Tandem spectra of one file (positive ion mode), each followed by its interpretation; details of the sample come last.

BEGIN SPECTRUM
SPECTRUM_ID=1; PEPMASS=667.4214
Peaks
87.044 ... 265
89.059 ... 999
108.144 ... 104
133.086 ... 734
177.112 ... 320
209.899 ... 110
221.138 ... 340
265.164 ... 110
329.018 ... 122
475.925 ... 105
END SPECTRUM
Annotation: By mass alone: 89.059 C4H9O2+, 87.044 C4H7O2+. Commonly read as 89.059 (polyethylene glycol unit), though other structures fit. No confident formula. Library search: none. Retention time: 5.3 min. Collision energy 35.

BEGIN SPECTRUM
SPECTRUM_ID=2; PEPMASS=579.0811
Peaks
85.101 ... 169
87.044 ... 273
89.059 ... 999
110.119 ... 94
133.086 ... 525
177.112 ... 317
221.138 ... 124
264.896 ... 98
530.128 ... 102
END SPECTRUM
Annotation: Tentative formulas, best first: C21H23O19+ 0.79. The first would be C21H22O19 as [M+H]+. If C21H23O19+: main product ions: 89.059 C4H9O2+, 87.044 C4H7O2+. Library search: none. Retention time: 5.1 min. Collision energy 35.

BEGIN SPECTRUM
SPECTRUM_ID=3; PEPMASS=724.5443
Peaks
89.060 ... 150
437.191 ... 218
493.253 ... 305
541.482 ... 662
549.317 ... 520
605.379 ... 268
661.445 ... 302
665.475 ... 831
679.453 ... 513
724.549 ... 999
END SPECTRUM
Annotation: Ion formula probably C39H77N2NaO6P+. The selected precursor is its M+1 isotope peak. Retention time: 5.4 min. Collision energy 35.

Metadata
Sample origin: Homo sapiens
MS platform: Obitrap ID-X Tribrid
Sample: time: 2-10 days (fresh, pre-placement); material: tibial bone; clinical group: deceased body donor; decomposition stage: Fresh; method: reversed-phase C18, positive ESI, lipidomics
Project: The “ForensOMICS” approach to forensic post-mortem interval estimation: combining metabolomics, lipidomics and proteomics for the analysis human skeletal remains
